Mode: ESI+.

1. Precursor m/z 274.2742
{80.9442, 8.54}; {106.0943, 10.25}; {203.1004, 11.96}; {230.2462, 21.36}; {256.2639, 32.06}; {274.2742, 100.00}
Main product ions: 256.2639 C16H34NO+, 230.2462 C14H32NO+. Ion C16H36NO2+, likely [M+H]+ of C16H35NO2; structure open. Confidence 0.80. RT 9.1 min.

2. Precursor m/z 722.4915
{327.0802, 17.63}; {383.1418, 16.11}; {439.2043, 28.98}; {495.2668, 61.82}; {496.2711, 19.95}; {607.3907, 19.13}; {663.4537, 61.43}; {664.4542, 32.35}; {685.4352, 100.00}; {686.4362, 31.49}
Ion formula probably C44H69NO5P+. RT 9.5 min.

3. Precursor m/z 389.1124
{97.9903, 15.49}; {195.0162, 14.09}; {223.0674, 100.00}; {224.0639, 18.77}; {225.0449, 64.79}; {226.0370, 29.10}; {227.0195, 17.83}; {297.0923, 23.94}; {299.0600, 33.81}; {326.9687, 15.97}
Ion formula probably C20H16F3N2O3+. This scan alone may not settle the call. Confidence 0.83. RT 5.1 min.

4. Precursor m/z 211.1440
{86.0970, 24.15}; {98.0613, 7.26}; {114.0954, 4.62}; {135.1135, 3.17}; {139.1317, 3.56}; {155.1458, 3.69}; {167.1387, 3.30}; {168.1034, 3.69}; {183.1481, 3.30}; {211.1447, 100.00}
Fragments: 183.1481 C10H19N2O+, 135.1135 C5H15N2O2+, 86.0970 C5H12N+. Ion C11H19N2O2+, likely [M+H]+ of C11H18N2O2; structure open. Confidence 0.87. RT 7.5 min.
Possible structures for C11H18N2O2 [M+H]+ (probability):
- Cyclo(proline-leucine), CC(C)CC1NC(=O)C2CCCN2C1=O 27%
- CCCCC1NC(=O)C2CCCN2C1=O 6%
- something else 67%

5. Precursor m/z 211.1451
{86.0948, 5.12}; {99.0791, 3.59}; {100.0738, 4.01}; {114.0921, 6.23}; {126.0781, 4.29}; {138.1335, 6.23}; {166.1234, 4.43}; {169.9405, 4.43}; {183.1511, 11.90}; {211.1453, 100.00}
Fragments: 166.1234 C10H16NO+, 114.0921 C6H12NO+, 99.0791 C6H11O+. Composition C11H19N2O2+; not identified further. RT 6.9 min.

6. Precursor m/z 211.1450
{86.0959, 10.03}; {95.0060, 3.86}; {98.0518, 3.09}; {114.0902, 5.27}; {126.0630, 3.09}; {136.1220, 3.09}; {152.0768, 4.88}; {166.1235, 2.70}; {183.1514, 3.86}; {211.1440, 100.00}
Ion formula probably C11H19N2O2+. RT 9.1 min.

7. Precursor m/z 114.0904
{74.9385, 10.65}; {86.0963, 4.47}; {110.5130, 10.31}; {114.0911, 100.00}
Composition C6H12NO+; not identified further. This scan alone may not settle the call. RT 8.1 min.

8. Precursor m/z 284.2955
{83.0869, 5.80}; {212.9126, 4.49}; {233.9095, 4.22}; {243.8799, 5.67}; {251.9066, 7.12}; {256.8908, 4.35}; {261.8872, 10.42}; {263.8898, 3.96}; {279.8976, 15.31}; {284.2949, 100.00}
Ion formula probably C18H38NO+. RT 7.8 min.

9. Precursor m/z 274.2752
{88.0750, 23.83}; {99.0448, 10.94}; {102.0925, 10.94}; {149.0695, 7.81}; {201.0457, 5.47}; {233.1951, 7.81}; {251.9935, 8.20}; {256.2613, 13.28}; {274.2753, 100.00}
Tentatively Lauryldiethanolamine, CCCCCCCCCCCCN(CCO)CCO or a related isomer (C16H35NO2, [M+H]+). RT 9.6 min.

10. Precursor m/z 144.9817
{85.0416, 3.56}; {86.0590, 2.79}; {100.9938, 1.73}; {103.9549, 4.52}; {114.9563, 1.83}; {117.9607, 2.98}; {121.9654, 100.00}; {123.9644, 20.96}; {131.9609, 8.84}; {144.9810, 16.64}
Reads as inorganic or metal-containing ion. Confidence 0.80. RT 9.4 min.

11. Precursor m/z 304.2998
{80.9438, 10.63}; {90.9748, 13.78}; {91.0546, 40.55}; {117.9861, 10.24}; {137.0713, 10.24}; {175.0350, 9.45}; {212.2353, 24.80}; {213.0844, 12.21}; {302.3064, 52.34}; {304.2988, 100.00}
Composition C21H38N+; not identified further. This scan alone may not settle the call. RT 9.9 min.

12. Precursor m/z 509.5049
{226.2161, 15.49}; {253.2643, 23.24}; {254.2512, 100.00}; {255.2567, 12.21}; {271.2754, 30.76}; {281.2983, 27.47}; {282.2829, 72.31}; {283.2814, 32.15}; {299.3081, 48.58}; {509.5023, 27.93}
Composition C32H65N2O2+; not identified further. This scan alone may not settle the call. Some main peaks are unassigned, so the spectrum may be mixed. RT 9.3 min.

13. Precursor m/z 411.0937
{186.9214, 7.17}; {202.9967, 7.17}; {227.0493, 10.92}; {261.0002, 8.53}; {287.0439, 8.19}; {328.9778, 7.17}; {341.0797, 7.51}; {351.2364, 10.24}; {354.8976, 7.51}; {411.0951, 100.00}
Ion formula probably C20H15F3N2NaO3+. Another ion of the same compound would help confirm this. Confidence 0.78. RT 5.1 min.

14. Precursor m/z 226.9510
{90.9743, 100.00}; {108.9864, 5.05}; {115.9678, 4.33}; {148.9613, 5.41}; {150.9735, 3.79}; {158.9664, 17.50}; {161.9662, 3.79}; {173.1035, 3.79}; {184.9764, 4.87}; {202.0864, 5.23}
Reads as inorganic or metal-containing ion. Confidence 0.80. RT 9.9 min.

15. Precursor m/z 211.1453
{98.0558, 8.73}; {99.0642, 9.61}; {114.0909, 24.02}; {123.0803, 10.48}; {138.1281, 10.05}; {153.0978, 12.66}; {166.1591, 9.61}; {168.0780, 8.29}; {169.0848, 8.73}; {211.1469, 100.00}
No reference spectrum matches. No formula scored well. Fragments with one fitting formula: 138.1281 C9H16N+. RT 9.6 min.

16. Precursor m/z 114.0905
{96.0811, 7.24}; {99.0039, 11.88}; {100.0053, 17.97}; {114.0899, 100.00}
Composition C6H12NO+; not identified further. This scan alone may not settle the call. RT 8.8 min.

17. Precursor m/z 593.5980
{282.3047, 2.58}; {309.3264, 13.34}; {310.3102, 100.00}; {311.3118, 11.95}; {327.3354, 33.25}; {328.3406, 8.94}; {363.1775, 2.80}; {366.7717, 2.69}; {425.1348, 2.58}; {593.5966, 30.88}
Ion formula probably C38H77N2O2+. The call may need more than this one scan. Confidence 0.58. RT 9.7 min.
Possible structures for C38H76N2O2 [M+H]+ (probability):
- CCCCCCCCCCCCCCCCCC(=O)NCCNC(=O)CCCCCCCCCCCCCCCCC 39%
- something else 61%

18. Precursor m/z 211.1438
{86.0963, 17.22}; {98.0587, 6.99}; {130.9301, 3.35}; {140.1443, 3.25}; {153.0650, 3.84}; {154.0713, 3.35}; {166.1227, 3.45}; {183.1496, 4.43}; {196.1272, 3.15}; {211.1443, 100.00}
Ion C11H19N2O2+, likely [M+H]+ of C11H18N2O2; structure open. Confidence 0.87. RT 5.7 min.
Possible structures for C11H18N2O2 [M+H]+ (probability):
- Cyclo(proline-leucine), CC(C)CC1NC(=O)C2CCCN2C1=O 22%
- CCCCC1NC(=O)C2CCCN2C1=O 5%
- something else 73%

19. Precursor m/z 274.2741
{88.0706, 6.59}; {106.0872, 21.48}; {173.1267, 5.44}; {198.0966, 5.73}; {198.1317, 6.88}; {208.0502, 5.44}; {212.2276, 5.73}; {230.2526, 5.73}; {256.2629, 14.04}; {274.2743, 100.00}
Tentatively Lauryldiethanolamine, CCCCCCCCCCCCN(CCO)CCO or a related isomer (C16H35NO2, [M+H]+). RT 8.5 min.

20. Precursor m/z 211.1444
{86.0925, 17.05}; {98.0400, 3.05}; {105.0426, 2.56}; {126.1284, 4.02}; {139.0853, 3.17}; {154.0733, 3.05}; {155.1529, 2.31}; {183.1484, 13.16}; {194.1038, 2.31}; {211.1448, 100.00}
Ion C11H19N2O2+, likely [M+H]+ of C11H18N2O2; structure open. Class: Carboxylic acids and derivatives. Confidence 0.95. RT 8.0 min.
Possible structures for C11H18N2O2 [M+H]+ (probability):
- Cyclo(proline-leucine), CC(C)CC1NC(=O)C2CCCN2C1=O 34%
- something else 66%

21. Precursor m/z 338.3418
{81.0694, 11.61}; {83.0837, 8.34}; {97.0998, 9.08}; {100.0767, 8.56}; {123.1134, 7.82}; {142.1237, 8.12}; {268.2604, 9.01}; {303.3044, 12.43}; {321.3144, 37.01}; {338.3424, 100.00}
Ion formula probably C22H44NO+. This scan alone may not settle the call. RT 7.8 min.

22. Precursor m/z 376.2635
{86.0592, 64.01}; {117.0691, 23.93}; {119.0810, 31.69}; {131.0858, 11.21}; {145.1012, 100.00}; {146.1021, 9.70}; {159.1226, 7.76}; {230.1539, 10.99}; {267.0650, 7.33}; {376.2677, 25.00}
Ion C26H34NO+, likely [M+H]+ of C26H33NO; structure open. This scan alone may not settle the call. Confidence 0.81. RT 5.8 min.

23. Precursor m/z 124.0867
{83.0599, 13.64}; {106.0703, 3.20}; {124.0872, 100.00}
Composition C6H10N3+; not identified further. This scan alone may not settle the call. Confidence 0.93. RT 9.8 min.

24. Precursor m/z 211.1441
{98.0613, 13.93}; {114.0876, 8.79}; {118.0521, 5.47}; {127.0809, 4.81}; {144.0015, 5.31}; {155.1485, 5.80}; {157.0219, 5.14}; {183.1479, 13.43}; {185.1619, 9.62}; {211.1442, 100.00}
Composition C11H19N2O2+; not identified further. RT 6.4 min.

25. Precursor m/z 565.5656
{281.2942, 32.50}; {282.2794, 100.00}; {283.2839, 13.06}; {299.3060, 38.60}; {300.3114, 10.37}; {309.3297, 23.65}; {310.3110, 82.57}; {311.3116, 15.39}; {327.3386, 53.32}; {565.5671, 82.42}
Main product ions: 327.3386 C20H43N2O+, 310.3110 C20H40NO+, 299.3060 C18H39N2O+, 282.2794 C18H36NO+. Likely N-[2-(hexadecanoylamino)ethyl]octadecanamide, CCCCCCCCCCCCCCCCCC(=O)NCCNC(=O)CCCCCCCCCCCCCCC or a close isomer (C36H72N2O2, [M+H]+). Confidence 0.73. RT 9.4 min.
Possible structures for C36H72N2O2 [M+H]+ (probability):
- N-[2-(hexadecanoylamino)ethyl]octadecanamide, CCCCCCCCCCCCCCCCCC(=O)NCCNC(=O)CCCCCCCCCCCCCCC 73%
- something else 27%

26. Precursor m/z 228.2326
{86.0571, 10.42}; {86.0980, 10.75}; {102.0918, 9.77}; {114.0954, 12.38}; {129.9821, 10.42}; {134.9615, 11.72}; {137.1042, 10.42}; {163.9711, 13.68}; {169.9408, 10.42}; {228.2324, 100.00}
Composition C14H30NO+; not identified further. This scan alone may not settle the call. RT 5.3 min.

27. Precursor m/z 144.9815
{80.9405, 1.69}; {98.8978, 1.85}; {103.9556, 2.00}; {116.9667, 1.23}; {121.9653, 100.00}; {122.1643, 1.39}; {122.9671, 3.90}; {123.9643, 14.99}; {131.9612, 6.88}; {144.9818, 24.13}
Reads as inorganic or metal-containing ion. Confidence 0.80. RT 9.8 min.

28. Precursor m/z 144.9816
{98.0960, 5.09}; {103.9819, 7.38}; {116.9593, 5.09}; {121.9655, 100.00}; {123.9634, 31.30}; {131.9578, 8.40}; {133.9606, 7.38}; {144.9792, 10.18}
Reads as inorganic or metal-containing ion. Confidence 0.80. RT 8.8 min.

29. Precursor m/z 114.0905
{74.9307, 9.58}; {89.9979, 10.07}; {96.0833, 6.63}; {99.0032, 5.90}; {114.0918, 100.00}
Ion formula probably C6H12NO+. This scan alone may not settle the call. RT 9.4 min.

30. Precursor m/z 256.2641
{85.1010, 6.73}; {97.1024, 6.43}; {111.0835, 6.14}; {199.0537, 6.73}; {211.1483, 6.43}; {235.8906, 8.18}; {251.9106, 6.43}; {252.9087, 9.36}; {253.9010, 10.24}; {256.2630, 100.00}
Ion formula probably C16H34NO+. This scan alone may not settle the call. RT 7.0 min.

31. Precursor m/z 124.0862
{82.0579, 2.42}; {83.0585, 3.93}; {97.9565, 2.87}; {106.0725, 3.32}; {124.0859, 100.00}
Composition C6H10N3+; not identified further. This scan alone may not settle the call. RT 9.3 min.

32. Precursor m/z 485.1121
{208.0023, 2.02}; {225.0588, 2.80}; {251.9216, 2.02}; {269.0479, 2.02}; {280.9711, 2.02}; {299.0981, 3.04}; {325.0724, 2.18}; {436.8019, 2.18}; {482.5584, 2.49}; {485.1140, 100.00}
Ion formula probably C23H21F3N2NaO3S+. Another ion of the same compound would help confirm this. Confidence 0.78. RT 5.9 min.

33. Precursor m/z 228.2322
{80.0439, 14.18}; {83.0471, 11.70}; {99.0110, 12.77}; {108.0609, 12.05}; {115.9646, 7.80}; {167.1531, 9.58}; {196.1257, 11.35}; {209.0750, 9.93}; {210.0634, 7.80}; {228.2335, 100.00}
Ion formula probably C14H30NO+. This scan alone may not settle the call. RT 6.2 min.

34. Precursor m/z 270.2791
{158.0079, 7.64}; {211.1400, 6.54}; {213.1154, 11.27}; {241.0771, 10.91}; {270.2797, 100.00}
Ion formula probably C17H36NO+. RT 6.8 min.

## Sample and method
Study organism: Homo sapiens
Mass spectrometer: maXis
Study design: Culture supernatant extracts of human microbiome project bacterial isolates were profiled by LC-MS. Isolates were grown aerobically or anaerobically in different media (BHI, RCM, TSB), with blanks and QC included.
This injection: method: C18 reverse phase, positive ESI, maXis Impact HD; setting: anaerobic; material: culture supernatant; medium: reinforced clostridial medium; strain: Megasphaera micronuciformis DNF00954; extract: SPE, 100% methanol elution
Study: HMP cultures full set
Repository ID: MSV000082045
